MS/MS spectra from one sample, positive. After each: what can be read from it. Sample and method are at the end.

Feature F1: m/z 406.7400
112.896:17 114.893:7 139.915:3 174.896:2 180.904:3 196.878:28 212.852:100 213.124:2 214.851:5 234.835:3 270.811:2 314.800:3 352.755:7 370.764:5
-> Reads as inorganic or metal-containing ion. Estimated probability 0.80. Observed at 0.3 min.

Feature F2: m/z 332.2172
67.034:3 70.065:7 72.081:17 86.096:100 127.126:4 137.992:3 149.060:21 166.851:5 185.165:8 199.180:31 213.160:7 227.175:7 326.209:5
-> C15H30N3O5+; most likely C15H29N3O5 as [M+H]+. No structure assigned. Class: Polypeptides. Estimated probability 0.96. Observed at 0.7 min.
Assigned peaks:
70.065 C4H8N+
72.081 C4H10N+
86.096 C5H12N+
149.060 C9H9O2+
185.165 C10H21N2O+
199.180 C11H23N2O+
213.160 C11H21N2O2+
227.175 C12H23N2O2+
Chance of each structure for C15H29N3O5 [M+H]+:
Ile-Ile-Ser, CCC(C)C(N)C(=O)NC(C(=O)NC(CO)C(=O)O)C(C)CC (0.09)
Ile-Leu-Ser, CCC(C)C(N)C(=O)NC(CC(C)C)C(=O)NC(CO)C(=O)O (0.08)
Leu-Ile-Ser, CCC(C)C(NC(=O)C(N)CC(C)C)C(=O)NC(CO)C(=O)O (0.07)
Leu-Leu-Ser, CC(C)CC(N)C(=O)NC(CC(C)C)C(=O)NC(CO)C(=O)O (0.05)
something else (0.71)

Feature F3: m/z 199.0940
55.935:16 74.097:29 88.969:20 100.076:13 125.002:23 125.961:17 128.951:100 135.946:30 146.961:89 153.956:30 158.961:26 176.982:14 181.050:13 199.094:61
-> No formula scored well. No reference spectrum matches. Observed at 0.8 min.

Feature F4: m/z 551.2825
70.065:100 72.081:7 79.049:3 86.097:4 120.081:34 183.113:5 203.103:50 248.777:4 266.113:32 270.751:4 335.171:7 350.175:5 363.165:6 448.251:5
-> C25H39N6O8+; most likely C25H38N6O8 as [M+H]+. No structure assigned. Class: Polypeptides. This scan alone may not settle the call. Estimated probability 0.92. Observed at 2.6 min.
Assigned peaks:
70.065 C4H8N+
72.081 C4H10N+
86.097 C5H12N+
120.081 C8H10N+
183.113 C9H15N2O2+
203.103 C8H15N2O4+
266.113 C12H16N3O4+
350.175 C22H24NO3+
363.165 C17H23N4O5+

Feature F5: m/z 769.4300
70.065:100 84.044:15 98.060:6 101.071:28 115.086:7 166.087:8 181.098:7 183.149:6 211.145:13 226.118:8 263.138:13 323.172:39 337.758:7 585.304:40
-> By mass alone: 115.086 C5H11N2O+, 101.071 C4H9N2O+, 98.060 C5H8NO+, 84.044 C4H6NO+, 70.065 C4H8N+. Possible markers: 70.065 (proline immonium). No formula scored well. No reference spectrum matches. Observed at 3.2 min.

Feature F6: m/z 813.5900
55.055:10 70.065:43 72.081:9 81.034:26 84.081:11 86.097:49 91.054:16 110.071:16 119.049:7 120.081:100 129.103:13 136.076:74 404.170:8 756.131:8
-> By mass alone: 136.076 C8H10NO+, 129.103 C6H13N2O+, 120.081 C8H10N+, 110.071 C5H8N3+, 91.054 C7H7+, 86.097 C5H12N+, 84.081 C5H10N+, 81.034 C5H5O+, 72.081 C4H10N+, 70.065 C4H8N+, 55.055 C4H7+. Possible markers: 136.076 (tyrosine immonium), 120.081 (phenylalanine immonium), 110.071 (histidine immonium). No formula scored well. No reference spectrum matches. Observed at 4.5 min.

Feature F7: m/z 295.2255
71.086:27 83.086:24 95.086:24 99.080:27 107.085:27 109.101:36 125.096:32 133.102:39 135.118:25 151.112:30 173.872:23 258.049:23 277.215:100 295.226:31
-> Best ion formula, uncertain: C18H31O3+. Estimated probability 0.83. Observed at 4.9 min.
Assigned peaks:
71.086 C5H11+
83.086 C6H11+
95.086 C7H11+
99.080 C6H11O+
107.085 C8H11+
109.101 C8H13+
125.096 C8H13O+
133.102 C10H13+
135.118 C10H15+
151.112 C10H15O+
277.215 C18H29O2+
295.226 precursor

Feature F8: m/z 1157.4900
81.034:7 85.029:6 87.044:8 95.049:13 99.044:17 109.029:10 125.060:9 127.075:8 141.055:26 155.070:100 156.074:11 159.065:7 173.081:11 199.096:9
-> By mass alone: 155.070 C8H11O3+, 141.055 C7H9O3+, 125.060 C7H9O2+, 109.029 C6H5O2+, 99.044 C5H7O2+, 95.049 C6H7O+, 87.044 C4H7O2+, 85.029 C4H5O2+, 81.034 C5H5O+. No formula scored well. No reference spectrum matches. Observed at 5.3 min.

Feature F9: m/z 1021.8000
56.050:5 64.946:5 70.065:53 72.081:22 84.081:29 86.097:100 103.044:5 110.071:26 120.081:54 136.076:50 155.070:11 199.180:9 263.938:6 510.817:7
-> By mass alone: 136.076 C8H10NO+, 120.081 C8H10N+, 110.071 C5H8N3+, 86.097 C5H12N+, 84.081 C5H10N+, 72.081 C4H10N+, 70.065 C4H8N+. Possible markers: 136.076 (tyrosine immonium), 120.081 (phenylalanine immonium), 110.071 (histidine immonium). No formula scored well. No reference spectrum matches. Observed at 5.6 min.

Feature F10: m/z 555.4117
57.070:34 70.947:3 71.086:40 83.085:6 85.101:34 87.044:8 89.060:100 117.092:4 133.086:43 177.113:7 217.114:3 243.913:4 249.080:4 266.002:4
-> Tentatively CCCCCCCCCCOCCOCCOCCOCCOCCOCCOCCOCCOCCO or a related isomer (C28H58O10, [M+H]+). Class: Organooxygen compounds. Estimated probability 0.52. Observed at 5.9 min.
Assigned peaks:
57.070 C4H9+
71.086 C5H11+
83.085 C6H11+
85.101 C6H13+
87.044 C4H7O2+
89.060 C4H9O2+
133.086 C6H13O3+
177.113 C8H17O4+
Chance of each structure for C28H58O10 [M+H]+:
CCCCCCCCCCOCCOCCOCCOCCOCCOCCOCCOCCOCCO (0.52)
CC(C)CCCCCCCOCCOCCOCCOCCOCCOCCOCCOCCOCCO (0.06)
something else (0.42)

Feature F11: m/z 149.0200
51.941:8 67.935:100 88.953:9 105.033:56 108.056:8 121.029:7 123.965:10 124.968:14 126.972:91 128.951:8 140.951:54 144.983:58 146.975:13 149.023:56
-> Reads as inorganic or metal-containing ion. Estimated probability 0.80. Observed at 7.0 min.

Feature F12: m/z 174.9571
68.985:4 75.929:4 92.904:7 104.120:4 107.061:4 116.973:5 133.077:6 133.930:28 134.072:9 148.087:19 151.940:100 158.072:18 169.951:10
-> Reads as inorganic or metal-containing ion. Estimated probability 0.80. Observed at 9.0 min.

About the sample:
Organism: Homo sapiens
Instrument: Q Exactive
Preparation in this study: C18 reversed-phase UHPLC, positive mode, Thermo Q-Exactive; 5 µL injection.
This injection: method: C18 reversed-phase, positive mode, Q Exactive; time: waking
Data set: SEED - - part 1 Jan 2018
Keywords: SEED, Human
